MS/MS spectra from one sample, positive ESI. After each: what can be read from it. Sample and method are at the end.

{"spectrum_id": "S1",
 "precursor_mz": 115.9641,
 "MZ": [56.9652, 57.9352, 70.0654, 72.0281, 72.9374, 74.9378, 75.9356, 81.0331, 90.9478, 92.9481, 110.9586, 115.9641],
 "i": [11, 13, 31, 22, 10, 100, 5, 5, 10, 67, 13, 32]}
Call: Reads as nickel adduct ion (NiC2H4NO+). Elutes at 14 s.

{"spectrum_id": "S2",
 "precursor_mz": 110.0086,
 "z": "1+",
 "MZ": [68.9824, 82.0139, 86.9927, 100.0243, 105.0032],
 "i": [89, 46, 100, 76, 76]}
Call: Reads as magnesium adduct ion (MgC3H4NO2+). Elutes at 15 s.

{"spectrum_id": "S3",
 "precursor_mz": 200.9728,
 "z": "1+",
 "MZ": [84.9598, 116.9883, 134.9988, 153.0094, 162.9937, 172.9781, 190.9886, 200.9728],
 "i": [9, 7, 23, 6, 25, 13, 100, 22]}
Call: Reads as calcium adduct ion (CaC8H3NO3+). Elutes at 15 s.

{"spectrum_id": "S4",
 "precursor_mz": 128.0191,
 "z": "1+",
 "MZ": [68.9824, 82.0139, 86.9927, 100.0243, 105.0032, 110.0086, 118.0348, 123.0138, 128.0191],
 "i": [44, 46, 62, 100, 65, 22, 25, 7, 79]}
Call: Reads as magnesium adduct ion (MgC3H6NO3+). Elutes at 15 s.

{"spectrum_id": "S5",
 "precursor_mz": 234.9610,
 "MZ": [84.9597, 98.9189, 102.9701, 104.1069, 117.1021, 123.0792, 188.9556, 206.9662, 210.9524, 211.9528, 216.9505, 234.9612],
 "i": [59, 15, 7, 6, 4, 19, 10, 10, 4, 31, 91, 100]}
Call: Likely inorganic or metal-containing ion. Elutes at 15 s.

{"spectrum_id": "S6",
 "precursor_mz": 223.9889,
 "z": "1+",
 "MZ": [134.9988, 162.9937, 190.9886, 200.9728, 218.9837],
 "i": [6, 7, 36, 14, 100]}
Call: Likely metal adduct ion. Elutes at 16 s.

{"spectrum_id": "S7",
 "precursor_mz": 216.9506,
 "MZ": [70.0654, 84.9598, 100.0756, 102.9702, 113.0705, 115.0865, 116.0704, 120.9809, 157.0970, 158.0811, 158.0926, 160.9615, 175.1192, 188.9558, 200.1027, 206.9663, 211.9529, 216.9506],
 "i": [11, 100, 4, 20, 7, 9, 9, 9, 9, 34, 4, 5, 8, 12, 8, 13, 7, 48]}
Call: Likely inorganic or metal-containing ion. A better scan would help confirm this. Elutes at 16 s.

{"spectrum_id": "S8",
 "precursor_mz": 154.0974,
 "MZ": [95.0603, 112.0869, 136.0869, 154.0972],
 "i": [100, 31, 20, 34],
 "annotation": ["C5H7N2+ (loss of C2H5NO)", "C5H10N3+ (loss of C2H2O)", "C7H10N3+ (loss of H2O)", "C7H12N3O+ precursor"]}
Call: [M+H]+ of C7H11N3O, probably N-Acetylhistamine, CC(=O)NCCc1c[nH]cn1. Elutes at 17 s.
Structure candidates for C7H11N3O [M+H]+, most likely first: N-Acetylhistamine, CC(=O)NCCc1c[nH]cn1 (0.88) | not listed (0.12)

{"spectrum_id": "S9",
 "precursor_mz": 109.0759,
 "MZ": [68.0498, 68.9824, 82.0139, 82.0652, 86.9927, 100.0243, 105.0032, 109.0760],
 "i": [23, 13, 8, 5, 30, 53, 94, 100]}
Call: Best ion formula, uncertain: C6H9N2+. Some main peaks are unassigned, so the spectrum may be mixed. Elutes at 17 s.

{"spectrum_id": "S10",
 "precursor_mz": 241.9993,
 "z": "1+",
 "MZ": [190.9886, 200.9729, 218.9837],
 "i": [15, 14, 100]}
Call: Likely inorganic or metal-containing ion. Elutes at 17 s.

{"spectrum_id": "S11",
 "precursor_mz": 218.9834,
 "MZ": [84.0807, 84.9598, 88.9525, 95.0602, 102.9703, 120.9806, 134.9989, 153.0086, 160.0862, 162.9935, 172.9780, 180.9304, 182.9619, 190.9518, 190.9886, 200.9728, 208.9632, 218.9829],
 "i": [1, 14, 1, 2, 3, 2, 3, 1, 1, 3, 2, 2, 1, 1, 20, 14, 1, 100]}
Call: Reads as calcium adduct ion (CaC8H5NO4+). Elutes at 18 s.

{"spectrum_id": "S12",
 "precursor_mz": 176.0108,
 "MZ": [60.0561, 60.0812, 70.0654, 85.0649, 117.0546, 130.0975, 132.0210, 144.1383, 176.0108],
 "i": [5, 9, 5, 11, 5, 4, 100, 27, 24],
 "annotation": ["", "", "", "", "", "", "C6H7KN+ (loss of CO2)", "", "C7H7KNO2+ precursor"]}
Call: Likely formula C7H7NO2 ([M+K]+, ion C7H7KNO2+). Another ion of the same compound would help confirm this. Elutes at 18 s.

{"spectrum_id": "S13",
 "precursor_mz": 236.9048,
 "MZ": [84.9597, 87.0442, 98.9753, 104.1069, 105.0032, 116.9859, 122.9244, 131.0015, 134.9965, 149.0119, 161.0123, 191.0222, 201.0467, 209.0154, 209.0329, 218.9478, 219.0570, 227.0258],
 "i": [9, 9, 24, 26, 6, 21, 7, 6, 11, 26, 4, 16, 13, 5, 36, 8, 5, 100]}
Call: Unassigned. Elutes at 19 s.

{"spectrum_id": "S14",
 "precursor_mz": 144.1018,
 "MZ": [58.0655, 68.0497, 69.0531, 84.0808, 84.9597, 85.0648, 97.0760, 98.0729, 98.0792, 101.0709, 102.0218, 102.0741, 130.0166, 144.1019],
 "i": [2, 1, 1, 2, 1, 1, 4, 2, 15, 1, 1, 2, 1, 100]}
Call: Best ion formula, uncertain: C7H14NO2+. Elutes at 20 s.

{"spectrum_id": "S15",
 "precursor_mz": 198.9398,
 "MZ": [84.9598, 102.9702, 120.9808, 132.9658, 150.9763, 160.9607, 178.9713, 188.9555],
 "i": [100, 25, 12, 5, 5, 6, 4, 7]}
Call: Likely inorganic or metal-containing ion. Elutes at 21 s.

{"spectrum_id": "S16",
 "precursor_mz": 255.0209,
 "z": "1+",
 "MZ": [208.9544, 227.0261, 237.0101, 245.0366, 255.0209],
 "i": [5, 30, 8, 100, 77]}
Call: Likely metal adduct ion. Elutes at 22 s.

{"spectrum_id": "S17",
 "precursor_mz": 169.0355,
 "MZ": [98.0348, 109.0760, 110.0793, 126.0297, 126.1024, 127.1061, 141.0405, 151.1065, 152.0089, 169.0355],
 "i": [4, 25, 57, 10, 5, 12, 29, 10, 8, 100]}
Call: The ion is C5H5N4O3+. A better scan would help confirm this. Elutes at 23 s.

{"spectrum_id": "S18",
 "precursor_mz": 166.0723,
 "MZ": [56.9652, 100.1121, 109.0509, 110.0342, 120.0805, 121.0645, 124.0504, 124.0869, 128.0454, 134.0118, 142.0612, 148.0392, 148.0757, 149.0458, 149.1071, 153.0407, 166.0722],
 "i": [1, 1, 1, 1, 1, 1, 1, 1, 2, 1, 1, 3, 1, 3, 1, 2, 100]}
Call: The ion is C6H8N5O+. A better scan would help confirm this. Elutes at 24 s.

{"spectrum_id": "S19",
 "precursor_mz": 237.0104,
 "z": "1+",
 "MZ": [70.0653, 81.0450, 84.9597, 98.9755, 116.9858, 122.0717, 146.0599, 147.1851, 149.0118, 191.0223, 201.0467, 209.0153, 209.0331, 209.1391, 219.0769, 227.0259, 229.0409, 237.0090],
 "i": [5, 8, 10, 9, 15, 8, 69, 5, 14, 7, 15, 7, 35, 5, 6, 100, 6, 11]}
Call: Small ions: 81.0450 C4H5N2+. Elutes at 25 s.

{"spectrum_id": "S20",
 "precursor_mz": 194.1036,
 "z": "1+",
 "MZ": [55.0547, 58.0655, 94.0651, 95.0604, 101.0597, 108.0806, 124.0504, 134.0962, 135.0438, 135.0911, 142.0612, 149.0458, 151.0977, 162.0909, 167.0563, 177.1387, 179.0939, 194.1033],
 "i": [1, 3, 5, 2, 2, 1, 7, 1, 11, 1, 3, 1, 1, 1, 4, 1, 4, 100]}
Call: Likely formula C8H11N5O ([M+H]+, ion C8H12N5O+). Elutes at 25 s.

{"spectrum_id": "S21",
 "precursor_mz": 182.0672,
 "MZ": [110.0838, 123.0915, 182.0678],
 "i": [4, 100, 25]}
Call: The ion is C6H8N5O2+. A better scan would help confirm this. Elutes at 26 s.

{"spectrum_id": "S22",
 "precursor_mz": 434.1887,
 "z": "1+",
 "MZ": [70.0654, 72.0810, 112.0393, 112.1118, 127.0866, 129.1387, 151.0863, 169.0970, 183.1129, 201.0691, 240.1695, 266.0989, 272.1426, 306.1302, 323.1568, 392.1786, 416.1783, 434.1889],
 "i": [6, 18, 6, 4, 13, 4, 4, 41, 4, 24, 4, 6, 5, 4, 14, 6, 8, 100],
 "annotation": ["C4H8N+", "C4H10N+", "C5H6NO2+", "C7H14N+", "C6H11N2O+", "C7H17N2+", "C8H11N2O+", "C8H13N2O2+", "C9H15N2O2+", "", "C12H22N3O2+", "C9H20N3O2S2+", "C12H22N3O2S+", "C12H24N3O2S2+", "C12H27N4O2S2+", "C15H30N5O3S2+ (loss of C2H2O)", "C17H30N5O3S2+ (loss of H2O)", "C17H32N5O4S2+ precursor"]}
Call: Likely formula C17H31N5O4S2 ([M+H]+, ion C17H32N5O4S2+). Class: Carboxylic acids and derivatives. Elutes at 26 s.

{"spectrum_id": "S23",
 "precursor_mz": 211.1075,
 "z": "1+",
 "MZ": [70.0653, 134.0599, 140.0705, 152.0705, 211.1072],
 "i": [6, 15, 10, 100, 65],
 "annotation": ["C4H8N+", "C8H8NO+ (loss of C2H7NO2)", "C7H10NO2+ (loss of C3H5NO)", "C8H10NO2+ (loss of C2H5NO)", "C10H15N2O3+ precursor"]}
Call: [M+H]+ of C10H14N2O3; best candidate, uncertain: CC(=O)NCc1c(CO)cnc(C)c1O. Class: Pyridines and derivatives. Elutes at 27 s.
Structure candidates for C10H14N2O3 [M+H]+, most likely first: CC(=O)NCc1c(CO)cnc(C)c1O (0.63) | CC(=O)NCc1c(C)cc(C)n(O)c1=O (0.04) | CC(=O)OCc1cnc(C)c(O)c1CN (0.04) | not listed (0.29)

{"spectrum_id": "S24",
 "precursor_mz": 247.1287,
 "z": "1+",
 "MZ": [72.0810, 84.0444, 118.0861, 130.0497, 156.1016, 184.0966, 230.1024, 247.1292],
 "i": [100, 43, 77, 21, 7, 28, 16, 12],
 "annotation": ["C4H10N+ valine immonium", "C4H6NO+", "C5H12NO2+", "C5H8NO3+", "C8H14NO2+ (loss of C2H5NO3)", "C9H14NO3+ (loss of CH5NO2)", "C10H16NO5+ (loss of NH3)", "C10H19N2O5+ precursor"]}
Call: [M+H]+ of C10H18N2O5, probably gamma-glutamylvaline, CC(C)C(NC(=O)CCC(N)C(=O)O)C(=O)O. Class: Carboxylic acids and derivatives. Elutes at 28 s.
Structure candidates for C10H18N2O5 [M+H]+, most likely first: gamma-glutamylvaline, CC(C)C(NC(=O)CCC(N)C(=O)O)C(=O)O (0.71) | 2-amino-5-[[(1S)-1-carboxybutyl]amino]-5-oxopentanoic acid, CCCC(NC(=O)CCC(N)C(=O)O)C(=O)O (0.04) | not listed (0.25)

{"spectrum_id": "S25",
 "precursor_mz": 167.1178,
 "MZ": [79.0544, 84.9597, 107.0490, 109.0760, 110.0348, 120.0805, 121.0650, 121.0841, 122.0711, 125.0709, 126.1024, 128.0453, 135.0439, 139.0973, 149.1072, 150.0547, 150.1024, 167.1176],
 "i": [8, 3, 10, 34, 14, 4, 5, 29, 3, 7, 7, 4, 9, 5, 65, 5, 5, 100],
 "annotation": ["C6H7+ (loss of C3H8N2O)", "", "C7H7O+ (loss of C2H8N2)", "C6H9N2+ (loss of C3H6O)", "", "C8H10N+ (loss of CH5NO)", "C8H9O+ (loss of CH6N2)", "", "", "C6H9N2O+ (loss of C3H6)", "", "", "", "", "C9H13N2+ (loss of H2O)", "", "", "C9H15N2O+ precursor"]}
Call: Likely formula C9H14N2O ([M+H]+, ion C9H15N2O+). Elutes at 28 s.

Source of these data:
Source given for the study: environmental samples
Mass spectrometer: Q Exactive
Study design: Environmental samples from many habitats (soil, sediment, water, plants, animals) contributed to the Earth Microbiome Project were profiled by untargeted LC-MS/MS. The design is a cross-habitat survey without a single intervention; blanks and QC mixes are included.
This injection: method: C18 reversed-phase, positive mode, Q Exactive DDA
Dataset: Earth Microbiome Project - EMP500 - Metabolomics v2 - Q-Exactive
